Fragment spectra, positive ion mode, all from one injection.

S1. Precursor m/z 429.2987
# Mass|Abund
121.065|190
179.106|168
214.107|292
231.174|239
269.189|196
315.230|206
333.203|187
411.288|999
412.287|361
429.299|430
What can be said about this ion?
Ion C27H41O4+, likely [M+H]+ of C27H40O4; structure open. RT = 5.2 min.
Fragment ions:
121.065: C8H9O+
179.106: C11H15O2+
231.174: C16H23O+
269.189: C19H25O+
315.230: C21H31O2+
411.288: C27H39O3+ (loss of H2O)
429.299: C27H41O4+ (precursor)

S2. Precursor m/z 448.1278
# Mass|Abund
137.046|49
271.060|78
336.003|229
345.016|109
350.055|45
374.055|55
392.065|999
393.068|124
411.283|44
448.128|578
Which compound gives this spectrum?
Reads as metal adduct ion. RT = 5.2 min

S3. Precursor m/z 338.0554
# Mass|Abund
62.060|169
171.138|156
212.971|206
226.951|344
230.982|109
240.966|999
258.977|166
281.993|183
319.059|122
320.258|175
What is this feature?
Reads as inorganic or metal-containing ion. A better scan would help confirm this. RT = 5.3 min

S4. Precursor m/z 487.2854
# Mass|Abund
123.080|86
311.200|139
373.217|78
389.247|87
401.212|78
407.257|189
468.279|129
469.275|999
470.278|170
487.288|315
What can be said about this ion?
Precursor loses H2O to 469.275. Small ions: 123.080 C8H11O+. RT = 5.3 min

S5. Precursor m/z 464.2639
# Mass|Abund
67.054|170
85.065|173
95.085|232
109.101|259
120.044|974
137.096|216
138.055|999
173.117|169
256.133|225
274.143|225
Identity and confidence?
Best ion formula, uncertain: C25H38NO7+. RT = 5.3 min.
Fragment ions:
67.054: C5H7+
85.065: C5H9O+
95.085: C7H11+
109.101: C8H13+
120.044: C7H6NO+
137.096: C9H13O+
138.055: C7H8NO2+
173.117: C9H17O3+
256.133: C16H18NO2+
274.143: C16H20NO3+

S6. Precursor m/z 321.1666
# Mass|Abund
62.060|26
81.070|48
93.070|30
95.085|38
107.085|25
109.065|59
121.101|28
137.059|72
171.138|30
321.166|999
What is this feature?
Best ion formula, uncertain: C16H26NaO5+. This ion alone may not settle the call. RT = 5.3 min.
Fragment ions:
81.070: C6H9+
93.070: C7H9+
95.085: C7H11+
107.085: C8H11+
109.065: C7H9O+
137.059: C8H9O2+
171.138: C10H19O2+
321.166: C16H26NaO5+ (precursor)

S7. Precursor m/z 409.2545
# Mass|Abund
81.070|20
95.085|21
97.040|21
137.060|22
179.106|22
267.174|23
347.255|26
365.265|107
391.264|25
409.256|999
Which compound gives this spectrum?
Best ion formula, uncertain: C21H38NaO6+. A better scan would help confirm this. RT = 5.3 min.
Fragment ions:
81.070: C6H9+
95.085: C7H11+
137.060: C8H9O2+
179.106: C11H15O2+
267.174: C19H23O+
347.255: C20H36NaO3+ (loss of CH2O3)
365.265: C20H38NaO4+ (loss of CO2)
409.256: C21H38NaO6+ (precursor)

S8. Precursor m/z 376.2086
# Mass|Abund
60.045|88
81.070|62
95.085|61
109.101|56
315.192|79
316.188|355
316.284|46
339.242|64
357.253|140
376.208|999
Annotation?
Best ion formula, uncertain: C19H31NNaO5+. RT = 5.4 min.
Fragment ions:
60.045: C2H6NO+
81.070: C6H9+
95.085: C7H11+
109.101: C8H13+
315.192: C18H28NaO3+ (loss of CH3NO2)
316.188: C17H27NNaO3+ (loss of C2H4O2)
376.208: C19H31NNaO5+ (precursor)

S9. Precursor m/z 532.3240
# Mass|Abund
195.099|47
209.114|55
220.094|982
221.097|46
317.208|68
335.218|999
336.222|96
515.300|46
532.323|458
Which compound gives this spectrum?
Ion C28H47NNaO7+, likely [M+Na]+ of C28H47NO7; structure open. A better scan would help confirm this. RT = 5.4 min.
Fragment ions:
195.099: C9H16NaO3+
209.114: C10H18NaO3+
220.094: C10H15NNaO3+
317.208: C18H30NaO3+
335.218: C18H32NaO4+
532.323: C28H47NNaO7+ (precursor)

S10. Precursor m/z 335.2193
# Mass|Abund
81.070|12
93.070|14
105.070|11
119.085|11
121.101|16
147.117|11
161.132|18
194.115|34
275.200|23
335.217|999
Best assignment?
Ion C18H32NaO4+, likely [M+Na]+ of C18H32O4; structure open. A better scan would help confirm this. RT = 5.4 min.
Fragment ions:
81.070: C6H9+
93.070: C7H9+
105.070: C8H9+
119.085: C9H11+
147.117: C11H15+
161.132: C12H17+
275.200: C18H27O2+ (loss of H5NaO2)
335.217: C18H32NaO4+ (precursor)

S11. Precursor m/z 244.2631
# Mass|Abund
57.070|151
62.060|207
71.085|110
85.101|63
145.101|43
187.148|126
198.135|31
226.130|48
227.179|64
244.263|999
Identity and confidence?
Best ion formula, uncertain: C15H34NO+. RT = 5.4 min.
Fragment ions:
57.070: C4H9+
62.060: C2H8NO+
71.085: C5H11+
85.101: C6H13+
244.263: C15H34NO+ (precursor)

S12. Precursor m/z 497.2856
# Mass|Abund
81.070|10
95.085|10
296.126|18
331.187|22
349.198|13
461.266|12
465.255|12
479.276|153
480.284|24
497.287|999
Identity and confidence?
Best ion formula, uncertain: C28H42NaO6+. RT = 5.4 min.
Fragment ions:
81.070: C6H9+
95.085: C7H11+
296.126: C15H20O6+•
331.187: C18H28NaO4+
349.198: C18H30NaO5+
479.276: C28H40NaO5+ (loss of H2O)
480.284: C28H41NaO5+•
497.287: C28H42NaO6+ (precursor)

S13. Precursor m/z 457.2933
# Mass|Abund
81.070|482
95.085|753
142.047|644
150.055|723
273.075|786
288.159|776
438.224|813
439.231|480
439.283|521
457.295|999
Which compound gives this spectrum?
Best ion formula, uncertain: C28H41O5+. RT = 5.4 min.
Fragment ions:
81.070: C6H9+
95.085: C7H11+
273.075: C15H13O5+
439.283: C28H39O4+ (loss of H2O)
457.295: C28H41O5+ (precursor)

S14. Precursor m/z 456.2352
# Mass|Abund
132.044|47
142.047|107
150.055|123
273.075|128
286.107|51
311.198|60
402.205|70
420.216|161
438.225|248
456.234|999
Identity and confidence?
Precursor loses H2O to 438.225. RT = 5.4 min

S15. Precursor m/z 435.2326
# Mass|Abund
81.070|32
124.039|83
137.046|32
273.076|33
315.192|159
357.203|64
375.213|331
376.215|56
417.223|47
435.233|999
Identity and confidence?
Precursor loses H2O to 417.223. Small ions: 137.046 C5H5N4O+, 124.039 C6H6NO2+, 81.070 C6H9+. RT = 5.4 min

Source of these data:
Source: Alternaria
Mass spectrometer: Q Exactive
Extract: ethyl acetate
Method: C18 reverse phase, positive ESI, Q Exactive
Time: 3 weeks
Material: fungal culture extract
Study: Chemical and Genetic Fungal Diversity
Accession: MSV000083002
